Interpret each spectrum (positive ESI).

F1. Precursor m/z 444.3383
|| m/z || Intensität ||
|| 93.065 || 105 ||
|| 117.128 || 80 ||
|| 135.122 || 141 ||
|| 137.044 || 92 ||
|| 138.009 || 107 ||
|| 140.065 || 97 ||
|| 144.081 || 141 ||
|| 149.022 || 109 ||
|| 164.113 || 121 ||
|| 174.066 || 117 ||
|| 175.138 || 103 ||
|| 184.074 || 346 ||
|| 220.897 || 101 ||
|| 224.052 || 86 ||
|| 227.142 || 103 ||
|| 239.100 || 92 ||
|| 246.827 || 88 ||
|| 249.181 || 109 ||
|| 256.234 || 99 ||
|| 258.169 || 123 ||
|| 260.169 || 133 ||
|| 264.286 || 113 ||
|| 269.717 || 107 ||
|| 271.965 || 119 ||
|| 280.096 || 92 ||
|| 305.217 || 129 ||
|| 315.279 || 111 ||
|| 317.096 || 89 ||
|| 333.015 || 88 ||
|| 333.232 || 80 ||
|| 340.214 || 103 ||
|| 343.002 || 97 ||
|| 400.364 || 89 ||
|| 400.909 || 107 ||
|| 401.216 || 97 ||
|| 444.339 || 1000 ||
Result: By mass alone: 144.081 C10H10N+, 117.128 C7H17O+. RT = 8.0 min

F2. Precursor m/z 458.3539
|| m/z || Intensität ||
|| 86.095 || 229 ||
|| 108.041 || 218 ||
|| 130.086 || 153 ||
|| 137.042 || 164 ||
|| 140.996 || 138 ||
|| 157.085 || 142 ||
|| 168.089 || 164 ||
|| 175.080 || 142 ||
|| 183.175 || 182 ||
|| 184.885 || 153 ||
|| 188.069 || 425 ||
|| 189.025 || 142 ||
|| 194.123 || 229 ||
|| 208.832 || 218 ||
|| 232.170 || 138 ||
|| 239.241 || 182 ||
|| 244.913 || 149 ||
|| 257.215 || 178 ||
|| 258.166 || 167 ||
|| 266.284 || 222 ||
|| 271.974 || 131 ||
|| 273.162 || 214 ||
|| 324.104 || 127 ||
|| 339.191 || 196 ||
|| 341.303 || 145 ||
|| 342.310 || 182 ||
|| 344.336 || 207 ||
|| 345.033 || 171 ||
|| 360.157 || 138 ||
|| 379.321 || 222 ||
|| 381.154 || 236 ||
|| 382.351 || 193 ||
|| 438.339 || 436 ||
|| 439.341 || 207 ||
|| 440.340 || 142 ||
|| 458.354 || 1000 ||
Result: Mass differences fit H2O to 440.340. By mass alone: 86.095 C5H12N+. RT = 8.4 min

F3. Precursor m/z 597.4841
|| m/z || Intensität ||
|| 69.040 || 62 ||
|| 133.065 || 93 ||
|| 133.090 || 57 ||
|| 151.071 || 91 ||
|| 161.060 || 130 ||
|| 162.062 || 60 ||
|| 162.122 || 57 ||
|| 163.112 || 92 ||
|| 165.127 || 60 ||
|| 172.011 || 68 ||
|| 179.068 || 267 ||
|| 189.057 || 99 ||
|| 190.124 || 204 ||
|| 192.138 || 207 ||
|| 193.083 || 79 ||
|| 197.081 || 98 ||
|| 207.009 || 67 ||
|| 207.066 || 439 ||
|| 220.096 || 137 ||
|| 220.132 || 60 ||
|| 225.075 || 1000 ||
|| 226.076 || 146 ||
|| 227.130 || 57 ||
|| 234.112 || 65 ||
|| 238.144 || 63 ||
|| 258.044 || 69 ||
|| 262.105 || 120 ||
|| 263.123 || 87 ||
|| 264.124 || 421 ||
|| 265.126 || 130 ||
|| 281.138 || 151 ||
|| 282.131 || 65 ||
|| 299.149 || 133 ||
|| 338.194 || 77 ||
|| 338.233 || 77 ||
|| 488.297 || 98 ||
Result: By mass alone: 163.112 C11H15O+, 162.122 C6H16N3O2+. RT = 10.4 min

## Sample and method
Source given for the study: Homo sapiens
Acquired on: maXis
Preparation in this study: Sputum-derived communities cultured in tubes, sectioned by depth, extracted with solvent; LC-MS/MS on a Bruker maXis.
This injection: material: sputum culture section; treatment: tobramycin
Project: 3D WinCF Tubes
Tags: cystic fibrosis
Repository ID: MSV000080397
